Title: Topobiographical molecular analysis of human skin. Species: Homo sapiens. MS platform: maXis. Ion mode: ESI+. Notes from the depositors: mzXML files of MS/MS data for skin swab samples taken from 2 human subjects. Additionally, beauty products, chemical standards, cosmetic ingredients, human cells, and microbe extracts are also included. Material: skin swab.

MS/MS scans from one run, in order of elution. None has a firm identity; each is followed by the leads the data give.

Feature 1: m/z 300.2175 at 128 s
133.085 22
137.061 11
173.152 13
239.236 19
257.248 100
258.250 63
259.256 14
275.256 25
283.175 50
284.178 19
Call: Tentative composition C16H30NO4+. Much of the strong signal is not assigned to this ion.

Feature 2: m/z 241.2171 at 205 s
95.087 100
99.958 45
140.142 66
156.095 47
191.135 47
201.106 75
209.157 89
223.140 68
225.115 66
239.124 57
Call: Tentative composition C15H29O2+.

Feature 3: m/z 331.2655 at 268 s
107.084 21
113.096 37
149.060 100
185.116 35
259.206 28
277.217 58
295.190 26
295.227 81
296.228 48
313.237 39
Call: Tentative composition C22H35O2+. This scan alone may not settle the call.

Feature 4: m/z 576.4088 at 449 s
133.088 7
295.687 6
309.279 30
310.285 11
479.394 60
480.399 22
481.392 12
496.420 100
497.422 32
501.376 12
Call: Tentative composition C30H58NO9+. This scan alone may not settle the call.

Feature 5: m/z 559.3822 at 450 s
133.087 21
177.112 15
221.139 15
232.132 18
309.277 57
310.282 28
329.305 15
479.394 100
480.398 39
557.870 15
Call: Tentative composition C30H55O9+. Another ion of the same compound would help confirm this.

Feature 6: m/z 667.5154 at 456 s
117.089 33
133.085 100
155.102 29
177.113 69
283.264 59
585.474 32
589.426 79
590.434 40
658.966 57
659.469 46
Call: Tentative composition C39H71O8+.

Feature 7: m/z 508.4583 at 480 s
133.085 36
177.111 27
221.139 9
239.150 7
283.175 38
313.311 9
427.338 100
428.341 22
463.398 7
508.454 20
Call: Tentative composition C28H62NO6+. Much of the strong signal is not assigned to this ion.

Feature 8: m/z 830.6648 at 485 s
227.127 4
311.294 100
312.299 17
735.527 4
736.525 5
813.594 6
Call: Tentative composition C47H93NO8P+. Estimated probability 0.60.
Peaks:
  227.127 C12H19O4+
  311.294 C20H39O2+

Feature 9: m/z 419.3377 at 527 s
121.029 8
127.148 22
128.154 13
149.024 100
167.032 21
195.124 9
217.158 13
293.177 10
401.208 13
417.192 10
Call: Tentative composition C23H47O6+.
